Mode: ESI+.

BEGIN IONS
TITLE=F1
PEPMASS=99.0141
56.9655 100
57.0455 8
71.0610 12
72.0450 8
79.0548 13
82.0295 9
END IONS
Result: No confident match or formula. tR 735 s.

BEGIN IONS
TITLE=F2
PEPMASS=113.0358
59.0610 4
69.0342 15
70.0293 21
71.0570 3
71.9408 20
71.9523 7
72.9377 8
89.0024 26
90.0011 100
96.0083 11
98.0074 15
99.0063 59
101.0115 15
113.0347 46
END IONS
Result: Likely formula C4H4N2O2 ([M+H]+, ion C4H5N2O2+). Much of the strong signal is not assigned to this ion. tR 732 s.

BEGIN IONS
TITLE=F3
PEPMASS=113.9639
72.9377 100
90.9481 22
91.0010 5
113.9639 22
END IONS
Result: Reads as iron adduct ion (FeC2H4NO+). Estimated probability 0.97. tR 732 s.

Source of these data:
Acquired on: Q Exactive Plus
This injection: state: OK; setting: city: McLoud; material: backyard soil; method: C18 reverse phase, positive mode, Q Exactive Plus; extract: methanol/dichloromethane/ethyl acetate/acetonitrile 1:1:1:1
Data set: Universtiy of Oklahoma USA soils 2019
